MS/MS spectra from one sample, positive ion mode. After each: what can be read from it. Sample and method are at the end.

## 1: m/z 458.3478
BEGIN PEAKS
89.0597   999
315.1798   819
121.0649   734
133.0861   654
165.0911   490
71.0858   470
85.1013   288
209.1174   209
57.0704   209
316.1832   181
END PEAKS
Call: [M+NH4]+ of C25H44O6; a weak lead is CCCCCCCCCc1ccc(OCCOCCOCCOCCOCCO)cc1 or something close to it. Likely class: Benzene and substituted derivatives. RT = 5.5 min.
Ranked candidates for C25H44O6 [M+NH4]+: CCCCCCC(C)(C)c1ccc(OCCOCCOCCOCCOCCO)cc1: 0.28; CCCCCCCCCc1ccc(OCCOCCOCCOCCOCCO)cc1: 0.14; something else: 0.58
Assigned peaks: 57.0704 C4H9+; 71.0858 C5H11+; 85.1013 C6H13+; 121.0649 C8H9O+; 165.0911 C10H13O2+; 209.1174 C12H17O3+; 315.1798 C16H27O6+

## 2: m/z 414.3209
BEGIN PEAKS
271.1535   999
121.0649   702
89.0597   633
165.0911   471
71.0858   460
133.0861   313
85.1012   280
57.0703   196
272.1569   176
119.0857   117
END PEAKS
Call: [M+NH4]+ of C23H40O5; a weak lead is nonoxynol 4, CCCCCCCCCc1ccc(OCCOCCOCCOCCO)cc1 or something close to it. RT = 5.5 min.
Ranked candidates for C23H40O5 [M+NH4]+: CCCCCCC(C)(C)c1ccc(OCCOCCOCCOCCO)cc1: 0.30; nonoxynol 4, CCCCCCCCCc1ccc(OCCOCCOCCOCCO)cc1: 0.19; something else: 0.51
Assigned peaks: 57.0703 C4H9+; 71.0858 C5H11+; 85.1012 C6H13+; 119.0857 C9H11+; 121.0649 C8H9O+; 165.0911 C10H13O2+; 271.1535 C14H23O5+

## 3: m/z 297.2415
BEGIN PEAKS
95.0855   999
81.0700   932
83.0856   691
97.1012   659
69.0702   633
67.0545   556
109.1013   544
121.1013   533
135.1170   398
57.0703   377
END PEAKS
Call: The ion is C18H33O3+. A better scan would help confirm this. RT = 5.5 min.
Assigned peaks: 57.0703 C4H9+; 67.0545 C5H7+; 69.0702 C5H9+; 81.0700 C6H9+; 83.0856 C6H11+; 95.0855 C7H11+; 97.1012 C7H13+; 109.1013 C8H13+; 121.1013 C9H13+; 135.1170 C10H15+

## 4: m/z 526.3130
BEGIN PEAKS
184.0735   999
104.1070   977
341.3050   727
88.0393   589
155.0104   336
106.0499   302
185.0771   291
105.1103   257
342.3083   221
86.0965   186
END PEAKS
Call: A weak lead: LPS 18:0, C24H48NO9P, [M+H]+. RT = 5.5 min.
Assigned peaks: 86.0965 C5H12N+; 88.0393 C3H6NO2+; 104.1070 C5H14NO+; 106.0499 C3H8NO3+; 155.0104 C3H8O5P+; 184.0735 C5H15NO4P+; 341.3050 C21H41O3+

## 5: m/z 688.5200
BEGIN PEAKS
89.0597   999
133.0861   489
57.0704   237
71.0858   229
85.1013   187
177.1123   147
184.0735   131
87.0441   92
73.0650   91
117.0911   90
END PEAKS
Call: [M+NH4]+ of C34H70O12; a weak lead is CCCCCCCCCCCCOCCOCCOCCOCCOCCOCCOCCOCCOCCOCCOCCO or something close to it. Likely class: Organooxygen compounds. RT = 5.5 min.
Ranked candidates for C34H70O12 [M+NH4]+: CCCCCCCCCCCCOCCOCCOCCOCCOCCOCCOCCOCCOCCOCCOCCO: 0.56; something else: 0.44
Assigned peaks: 57.0704 C4H9+; 71.0858 C5H11+; 73.0650 C4H9O+; 85.1013 C6H13+; 87.0441 C4H7O2+; 89.0597 C4H9O2+; 117.0911 C6H13O2+; 133.0861 C6H13O3+; 177.1123 C8H17O4+; 184.0735 C9H12O4+•

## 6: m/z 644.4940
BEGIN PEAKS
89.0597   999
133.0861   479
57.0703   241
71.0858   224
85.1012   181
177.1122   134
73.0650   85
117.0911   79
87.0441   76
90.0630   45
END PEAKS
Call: [M+NH4]+ of C32H66O11; a weak lead is CCCCCCCCCCCCOCCOCCOCCOCCOCCOCCOCCOCCOCCOCCO or something close to it. Likely class: Organooxygen compounds. RT = 5.5 min.
Ranked candidates for C32H66O11 [M+NH4]+: CCCCCCCCCCCCOCCOCCOCCOCCOCCOCCOCCOCCOCCOCCO: 0.54; something else: 0.46
Assigned peaks: 57.0703 C4H9+; 71.0858 C5H11+; 73.0650 C4H9O+; 85.1012 C6H13+; 87.0441 C4H7O2+; 89.0597 C4H9O2+; 117.0911 C6H13O2+; 133.0861 C6H13O3+; 177.1122 C8H17O4+

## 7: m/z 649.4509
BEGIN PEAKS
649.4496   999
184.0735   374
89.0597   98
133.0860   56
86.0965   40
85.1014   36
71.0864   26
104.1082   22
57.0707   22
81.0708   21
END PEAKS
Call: Low-mass fragments fit 104.1082 C5H14NO+, 89.0597 C4H9O2+, 86.0965 C5H12N+, 85.1014 C6H13+, 81.0708 C6H9+, 71.0864 C5H11+, 57.0707 C4H9+. Possible markers: 89.0597 (polyethylene glycol unit). Formula: undetermined. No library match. RT = 5.5 min

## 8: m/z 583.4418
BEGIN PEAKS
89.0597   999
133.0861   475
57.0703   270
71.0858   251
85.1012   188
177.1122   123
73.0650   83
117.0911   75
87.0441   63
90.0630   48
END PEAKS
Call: Likely Polidocanol, CCCCCCCCCCCCOCCOCCOCCOCCOCCOCCOCCOCCOCCO or a close isomer (C30H62O10, [M+H]+). Likely class: Organooxygen compounds. RT = 5.5 min.
Ranked candidates for C30H62O10 [M+H]+: Polidocanol, CCCCCCCCCCCCOCCOCCOCCOCCOCCOCCOCCOCCOCCO: 0.86; something else: 0.14
Assigned peaks: 57.0703 C4H9+; 71.0858 C5H11+; 73.0650 C4H9O+; 85.1012 C6H13+; 87.0441 C4H7O2+; 89.0597 C4H9O2+; 117.0911 C6H13O2+; 133.0861 C6H13O3+; 177.1122 C8H17O4+

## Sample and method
Species: Mus musculus
MS platform: Q-Exactive
Preparation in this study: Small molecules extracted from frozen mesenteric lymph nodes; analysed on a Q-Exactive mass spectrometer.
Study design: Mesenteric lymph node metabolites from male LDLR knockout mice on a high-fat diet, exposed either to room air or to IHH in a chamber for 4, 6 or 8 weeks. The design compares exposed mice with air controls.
Sample: latitude and longitude as deposited: 32.84 N, 117.26 W; treatment: IHH exposure in chamber; material: mesenteric lymph node; time: 4 weeks; genotype: LDLR knockout; medium: high-fat diet
Project: Mouse Mesenteric Lymph Node Metabolites
Keywords: Mouse, Lymph Node
Repository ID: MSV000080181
